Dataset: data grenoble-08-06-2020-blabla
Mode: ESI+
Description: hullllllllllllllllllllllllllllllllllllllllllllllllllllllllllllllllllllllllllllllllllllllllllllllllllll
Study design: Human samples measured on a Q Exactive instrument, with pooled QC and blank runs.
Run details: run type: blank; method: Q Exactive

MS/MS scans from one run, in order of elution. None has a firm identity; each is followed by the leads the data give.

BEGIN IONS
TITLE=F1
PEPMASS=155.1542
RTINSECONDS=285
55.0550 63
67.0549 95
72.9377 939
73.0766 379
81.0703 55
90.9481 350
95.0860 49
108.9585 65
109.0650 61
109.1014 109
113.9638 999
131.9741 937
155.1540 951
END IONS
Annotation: The ion is C9H19N2+. A better scan would help confirm this. Much of the strong signal is not assigned to this ion.

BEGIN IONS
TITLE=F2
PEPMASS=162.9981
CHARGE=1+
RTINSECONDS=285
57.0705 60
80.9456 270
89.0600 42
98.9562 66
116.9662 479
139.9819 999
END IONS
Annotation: Likely inorganic or metal-containing ion.

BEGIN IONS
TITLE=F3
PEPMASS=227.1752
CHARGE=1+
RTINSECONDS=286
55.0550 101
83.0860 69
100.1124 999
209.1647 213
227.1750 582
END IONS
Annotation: [M+H]+ of C12H22N2O2; best candidate, uncertain: 1,8-diazacyclotetradecane-2,7-dione, O=C1CCCCC(=O)NCCCCCCN1.
Candidates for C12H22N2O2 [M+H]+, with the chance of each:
- 0.63 1,8-diazacyclotetradecane-2,7-dione, O=C1CCCCC(=O)NCCCCCCN1
- 0.37 none of these
Peaks:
- 55.0550 C4H7+
- 83.0860 C6H11+
- 100.1124 C6H14N+
- 209.1647 C12H21N2O+ (H2O lost)
- 227.1750 C12H23N2O2+ precursor

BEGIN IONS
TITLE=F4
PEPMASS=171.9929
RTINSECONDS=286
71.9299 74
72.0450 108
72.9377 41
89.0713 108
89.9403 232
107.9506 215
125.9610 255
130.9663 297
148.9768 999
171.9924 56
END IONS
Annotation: Likely inorganic or metal-containing ion.

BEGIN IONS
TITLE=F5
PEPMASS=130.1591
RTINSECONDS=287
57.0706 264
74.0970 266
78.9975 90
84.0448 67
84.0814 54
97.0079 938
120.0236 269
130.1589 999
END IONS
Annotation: Ion formula probably C8H20N+.

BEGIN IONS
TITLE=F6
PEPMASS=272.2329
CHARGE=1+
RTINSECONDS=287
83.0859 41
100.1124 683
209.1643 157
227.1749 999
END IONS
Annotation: Losses from the precursor: C2H7N to 227.1749.

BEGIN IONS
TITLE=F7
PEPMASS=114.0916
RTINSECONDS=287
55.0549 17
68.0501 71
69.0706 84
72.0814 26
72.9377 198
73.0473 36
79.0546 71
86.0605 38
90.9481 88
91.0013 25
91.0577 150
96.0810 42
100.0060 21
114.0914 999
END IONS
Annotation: C6H12NO+; most likely C6H11NO as [M+H]+. No structure assigned.

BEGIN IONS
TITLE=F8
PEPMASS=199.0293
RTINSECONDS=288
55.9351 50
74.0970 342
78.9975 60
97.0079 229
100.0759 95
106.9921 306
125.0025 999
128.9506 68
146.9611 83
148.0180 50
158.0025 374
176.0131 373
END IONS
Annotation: No confident match or formula.

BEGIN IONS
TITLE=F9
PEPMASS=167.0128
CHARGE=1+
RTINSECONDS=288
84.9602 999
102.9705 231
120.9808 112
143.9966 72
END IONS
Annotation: Likely inorganic or metal-containing ion.

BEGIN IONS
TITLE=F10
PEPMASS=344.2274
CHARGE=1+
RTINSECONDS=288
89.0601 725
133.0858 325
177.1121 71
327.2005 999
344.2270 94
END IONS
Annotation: [M+NH4]+ of C14H30O8: heptaethylene glycol, OCCOCCOCCOCCOCCOCCOCCO. Likely class: Organooxygen compounds.
Candidates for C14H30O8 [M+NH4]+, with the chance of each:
- 0.94 heptaethylene glycol, OCCOCCOCCOCCOCCOCCOCCO
- 0.06 none of these
Peaks:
- 89.0601 C4H9O2+ from *CCOCCO
- 133.0858 C6H13O3+ from *CCOCCOCCO
- 177.1121 C8H17O4+ from *CCOCCOCCOCCO
- 344.2270 C14H34NO8+ precursor

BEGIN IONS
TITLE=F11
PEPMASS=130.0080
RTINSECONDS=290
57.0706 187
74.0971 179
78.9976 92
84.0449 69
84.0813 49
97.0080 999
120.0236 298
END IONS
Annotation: Unassigned.

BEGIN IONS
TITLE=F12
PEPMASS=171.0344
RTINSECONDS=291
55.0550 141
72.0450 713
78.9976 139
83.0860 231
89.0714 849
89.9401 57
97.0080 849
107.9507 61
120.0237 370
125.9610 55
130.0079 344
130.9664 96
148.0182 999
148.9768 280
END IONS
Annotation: Unknown.

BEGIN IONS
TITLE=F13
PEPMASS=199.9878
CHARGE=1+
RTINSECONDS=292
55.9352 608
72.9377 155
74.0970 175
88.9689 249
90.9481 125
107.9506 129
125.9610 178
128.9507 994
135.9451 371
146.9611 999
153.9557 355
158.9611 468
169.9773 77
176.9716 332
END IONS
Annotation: Likely inorganic or metal-containing ion.

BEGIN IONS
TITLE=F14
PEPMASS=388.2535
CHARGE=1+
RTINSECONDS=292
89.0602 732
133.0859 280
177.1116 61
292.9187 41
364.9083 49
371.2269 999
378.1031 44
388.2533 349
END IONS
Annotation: The ion is C16H38NO9+. Likely class: Organooxygen compounds.
Peaks:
- 89.0602 C4H9O2+
- 133.0859 C6H13O3+
- 388.2533 C16H38NO9+ precursor

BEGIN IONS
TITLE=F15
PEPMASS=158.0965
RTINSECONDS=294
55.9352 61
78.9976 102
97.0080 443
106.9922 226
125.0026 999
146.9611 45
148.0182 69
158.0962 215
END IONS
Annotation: Ion formula probably C11H12N+. Possibly formed in the source. Much of the strong signal is not assigned to this ion.

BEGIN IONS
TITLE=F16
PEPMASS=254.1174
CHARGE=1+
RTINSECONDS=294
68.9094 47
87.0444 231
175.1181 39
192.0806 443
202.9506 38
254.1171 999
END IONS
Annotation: C16H16NO2+; most likely C16H15NO2 as [M+H]+. No structure assigned.
Candidates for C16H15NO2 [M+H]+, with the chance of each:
- 0.12 Carbazole butanoic acid, O=C(O)CCCn1c2ccccc2c2ccccc21
- 0.09 5-methyl-3,4-diphenyl-4H-1,2-oxazol-5-ol, CC1(O)ON=C(c2ccccc2)C1c1ccccc1
- 0.05 1-(2-methyl-1,3-dioxolan-2-yl)-9H-carbazole, CC1(c2cccc3c2[nH]c2ccccc23)OCCO1
- 0.74 none of these
Peaks:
- 87.0444 C4H7O2+
- 192.0806 C14H10N+ (C2H6O2 lost)
- 254.1171 C16H16NO2+ precursor

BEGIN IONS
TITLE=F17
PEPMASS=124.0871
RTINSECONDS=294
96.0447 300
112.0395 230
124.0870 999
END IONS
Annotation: Ion formula probably C6H10N3+.

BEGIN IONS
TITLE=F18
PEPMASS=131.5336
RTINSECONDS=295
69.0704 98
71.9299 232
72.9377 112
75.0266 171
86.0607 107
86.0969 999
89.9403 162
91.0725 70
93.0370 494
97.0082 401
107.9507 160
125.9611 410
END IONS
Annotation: Unassigned.

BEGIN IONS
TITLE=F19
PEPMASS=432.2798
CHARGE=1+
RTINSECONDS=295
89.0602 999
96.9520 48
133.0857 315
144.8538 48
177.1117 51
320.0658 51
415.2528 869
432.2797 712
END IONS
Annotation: [M+NH4]+ of C18H38O10; best candidate, uncertain: Nonaethylene glycol, OCCOCCOCCOCCOCCOCCOCCOCCOCCO. A better scan would help confirm this.
Candidates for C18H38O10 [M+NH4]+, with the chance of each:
- 0.63 Nonaethylene glycol, OCCOCCOCCOCCOCCOCCOCCOCCOCCO
- 0.37 none of these
Peaks:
- 89.0602 C4H9O2+
- 133.0857 C6H13O3+
- 432.2797 C18H42NO10+ precursor

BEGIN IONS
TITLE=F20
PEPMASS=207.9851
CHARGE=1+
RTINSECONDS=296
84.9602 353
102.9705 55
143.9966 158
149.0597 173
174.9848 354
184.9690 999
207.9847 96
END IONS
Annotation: Likely inorganic or metal-containing ion.

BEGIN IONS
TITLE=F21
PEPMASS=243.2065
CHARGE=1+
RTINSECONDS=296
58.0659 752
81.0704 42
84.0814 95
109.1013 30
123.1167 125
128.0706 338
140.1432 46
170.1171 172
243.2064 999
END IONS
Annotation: Ion formula probably C13H27N2O2+.
Candidates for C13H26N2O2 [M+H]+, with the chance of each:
- 0.25 propan-2-yl N-(2,2,6,6-tetramethylpiperidin-4-yl)carbamate, CC(C)OC(=O)NC1CC(C)(C)NC(C)(C)C1
- 0.03 CCCOC(=O)NC1CC(C)(C)NC(C)(C)C1 (in silico)
- 0.72 none of these
Peaks:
- 58.0659 C3H8N+
- 81.0704 C6H9+
- 84.0814 C5H10N+
- 109.1013 C8H13+
- 123.1167 C9H15+
- 128.0706 C6H10NO2+
- 140.1432 C9H18N+
- 243.2064 C13H27N2O2+ precursor

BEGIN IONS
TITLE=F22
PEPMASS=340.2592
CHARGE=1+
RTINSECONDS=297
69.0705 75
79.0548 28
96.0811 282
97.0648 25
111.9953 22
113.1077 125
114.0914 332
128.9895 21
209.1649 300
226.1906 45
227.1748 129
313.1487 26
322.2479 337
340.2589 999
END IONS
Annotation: The ion is C18H34N3O3+. Likely class: Lactams.
Peaks:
- 69.0705 C5H9+
- 79.0548 C6H7+
- 96.0811 C6H10N+
- 97.0648 C6H9O+
- 113.1077 C6H13N2+
- 114.0914 C6H12NO+
- 209.1649 C12H21N2O+
- 340.2589 C18H34N3O3+ precursor

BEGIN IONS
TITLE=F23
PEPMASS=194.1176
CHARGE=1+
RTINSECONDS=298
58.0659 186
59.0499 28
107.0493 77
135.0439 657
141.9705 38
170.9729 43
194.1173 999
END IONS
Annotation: [M]+ of C11H16NO2; best candidate, uncertain: (4-carboxyphenyl)methyl-trimethylazanium, C[N+](C)(C)Cc1ccc(C(=O)O)cc1.
Candidates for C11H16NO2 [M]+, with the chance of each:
- 0.56 (4-carboxyphenyl)methyl-trimethylazanium, C[N+](C)(C)Cc1ccc(C(=O)O)cc1
- 0.06 (3-carboxyphenyl)methyl-trimethylazanium, C[N+](C)(C)Cc1cccc(C(=O)O)c1
- 0.38 none of these
Peaks:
- 58.0659 C3H8N+
- 59.0499 C3H7O+
- 107.0493 C7H7O+ (C4H9NO lost)
- 135.0439 C8H7O2+ (C3H9N lost)
- 194.1173 C11H16NO2+ precursor

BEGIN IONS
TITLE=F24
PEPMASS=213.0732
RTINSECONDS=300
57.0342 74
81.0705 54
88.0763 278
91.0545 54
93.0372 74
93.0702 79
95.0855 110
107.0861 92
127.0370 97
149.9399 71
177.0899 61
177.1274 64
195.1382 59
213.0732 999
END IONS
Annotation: Ion formula probably C8H14NaO5+. Another ion of the same compound would help confirm this.

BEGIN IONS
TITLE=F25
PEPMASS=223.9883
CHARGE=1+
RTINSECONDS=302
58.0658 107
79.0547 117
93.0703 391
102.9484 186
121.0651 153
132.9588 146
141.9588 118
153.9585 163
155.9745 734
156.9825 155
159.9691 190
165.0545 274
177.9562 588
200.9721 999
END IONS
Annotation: Likely inorganic or metal-containing ion.

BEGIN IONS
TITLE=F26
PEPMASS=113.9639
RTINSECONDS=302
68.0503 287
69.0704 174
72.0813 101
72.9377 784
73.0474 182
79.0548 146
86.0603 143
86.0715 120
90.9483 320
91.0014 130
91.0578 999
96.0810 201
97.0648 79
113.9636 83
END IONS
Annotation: Probably not a sample metabolite as such: iron adduct ion, FeC2H4NO+.

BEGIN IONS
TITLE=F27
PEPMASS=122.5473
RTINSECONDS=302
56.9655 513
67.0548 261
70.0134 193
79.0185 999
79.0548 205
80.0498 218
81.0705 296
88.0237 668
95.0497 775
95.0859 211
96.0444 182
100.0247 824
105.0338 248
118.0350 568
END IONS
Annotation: Unassigned.

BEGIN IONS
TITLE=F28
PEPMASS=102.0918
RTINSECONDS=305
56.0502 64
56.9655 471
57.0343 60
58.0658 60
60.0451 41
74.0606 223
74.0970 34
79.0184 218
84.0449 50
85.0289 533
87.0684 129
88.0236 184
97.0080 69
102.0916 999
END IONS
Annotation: Ion formula probably C5H12NO+.

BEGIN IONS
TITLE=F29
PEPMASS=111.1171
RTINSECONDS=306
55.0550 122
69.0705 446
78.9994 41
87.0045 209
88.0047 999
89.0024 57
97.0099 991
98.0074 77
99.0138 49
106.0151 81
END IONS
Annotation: The ion is C8H15+. Much of the strong signal is not assigned to this ion.
